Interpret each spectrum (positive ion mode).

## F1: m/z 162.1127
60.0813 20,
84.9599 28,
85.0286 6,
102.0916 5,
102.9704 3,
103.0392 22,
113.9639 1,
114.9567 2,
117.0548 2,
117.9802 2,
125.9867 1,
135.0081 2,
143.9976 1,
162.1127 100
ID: Ion formula C7H16NO3+; adduct and structure open. Likely class: Organonitrogen compounds. RT 0.6 min.
Peak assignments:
- 60.0813 C3H10N+
- 85.0286 C4H5O2+ (loss of C3H11NO)
- 102.0916 C5H12NO+ (loss of C2H4O2)
- 103.0392 C4H7O3+ (loss of C3H9N)
- 117.0548 C5H9O3+ (loss of C2H7N)
- 162.1127 C7H16NO3+ precursor

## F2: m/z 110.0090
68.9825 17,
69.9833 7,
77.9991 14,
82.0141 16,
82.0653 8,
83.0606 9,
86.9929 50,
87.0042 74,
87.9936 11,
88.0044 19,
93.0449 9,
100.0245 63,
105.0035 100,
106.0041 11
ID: Reads as magnesium adduct ion (MgC3H4NO2+). RT 0.6 min.

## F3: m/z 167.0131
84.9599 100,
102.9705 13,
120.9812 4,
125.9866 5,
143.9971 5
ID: Likely inorganic or metal-containing ion. RT 0.1 min.

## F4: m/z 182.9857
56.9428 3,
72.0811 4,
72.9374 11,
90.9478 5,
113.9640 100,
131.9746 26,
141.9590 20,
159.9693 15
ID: Likely inorganic or metal-containing ion. RT 0.7 min.

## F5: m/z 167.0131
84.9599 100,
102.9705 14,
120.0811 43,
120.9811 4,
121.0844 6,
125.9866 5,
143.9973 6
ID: Reads as calcium adduct ion (CaC5H7N2O2+). RT 0.6 min.

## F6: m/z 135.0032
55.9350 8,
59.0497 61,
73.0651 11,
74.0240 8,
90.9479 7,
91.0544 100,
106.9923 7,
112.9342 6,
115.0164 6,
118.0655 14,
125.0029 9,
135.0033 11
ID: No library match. No formula scored well. RT 0.6 min.

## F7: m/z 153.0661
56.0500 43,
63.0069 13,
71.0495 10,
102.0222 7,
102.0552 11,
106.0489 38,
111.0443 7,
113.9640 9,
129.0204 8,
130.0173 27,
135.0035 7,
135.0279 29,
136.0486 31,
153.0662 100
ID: Ion C7H9N2O2+, likely [M+H]+ of C7H8N2O2; structure open. RT 0.3 min.

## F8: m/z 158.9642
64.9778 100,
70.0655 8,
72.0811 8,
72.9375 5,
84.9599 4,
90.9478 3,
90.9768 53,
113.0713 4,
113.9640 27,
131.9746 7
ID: Likely inorganic or metal-containing ion. A better scan would help confirm this. RT 0.3 min.

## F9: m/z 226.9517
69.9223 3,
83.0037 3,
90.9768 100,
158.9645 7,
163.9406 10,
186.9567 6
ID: Likely inorganic or metal-containing ion. RT 0.2 min.

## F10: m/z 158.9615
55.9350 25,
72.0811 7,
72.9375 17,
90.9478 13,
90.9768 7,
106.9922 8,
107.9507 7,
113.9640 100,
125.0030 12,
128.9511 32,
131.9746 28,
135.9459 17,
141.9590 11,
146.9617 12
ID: Likely inorganic or metal-containing ion. RT 0.7 min.

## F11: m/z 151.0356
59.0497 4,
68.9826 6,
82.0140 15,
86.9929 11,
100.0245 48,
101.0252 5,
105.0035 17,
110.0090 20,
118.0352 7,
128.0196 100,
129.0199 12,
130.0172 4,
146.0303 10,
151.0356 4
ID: Reads as magnesium adduct ion (MgC5H7N2O2+). RT 0.7 min.

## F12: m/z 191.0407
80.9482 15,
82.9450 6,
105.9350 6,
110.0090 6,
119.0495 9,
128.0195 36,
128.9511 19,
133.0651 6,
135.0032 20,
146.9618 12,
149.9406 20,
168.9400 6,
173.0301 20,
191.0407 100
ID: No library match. No formula scored well. Precursor loses H2O to 173.0301. RT 0.5 min.

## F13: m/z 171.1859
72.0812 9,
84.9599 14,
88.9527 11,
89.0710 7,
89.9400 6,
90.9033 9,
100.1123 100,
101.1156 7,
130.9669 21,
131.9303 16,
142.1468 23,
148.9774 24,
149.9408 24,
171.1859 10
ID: Ion C10H23N2+, likely [M+H]+ of C10H22N2; structure open. RT 0.6 min.
Peak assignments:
- 72.0812 C4H10N+ (loss of C6H13N)
- 100.1123 C6H14N+ (loss of C4H9N)
- 171.1859 C10H23N2+ precursor

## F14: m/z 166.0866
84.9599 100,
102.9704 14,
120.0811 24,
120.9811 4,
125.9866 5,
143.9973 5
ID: Ion formula C9H12NO2+; adduct and structure open. Much of the strong signal is not assigned to this ion. RT 0.8 min.

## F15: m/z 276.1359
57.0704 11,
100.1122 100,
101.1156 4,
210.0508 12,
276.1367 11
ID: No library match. Tentative formulas, best first: C12H23NO4P+ (45% of fragment height). By mass alone: 100.1122 C6H14N+, 57.0704 C4H9+. RT 0.6 min.

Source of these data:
Source: Homo sapiens
Instrument: Q Exactive
Study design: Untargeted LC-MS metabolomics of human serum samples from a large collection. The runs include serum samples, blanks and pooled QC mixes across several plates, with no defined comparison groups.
Sample: material: serum
Title: U19 T1000 Serum Untargeted Metabolomics
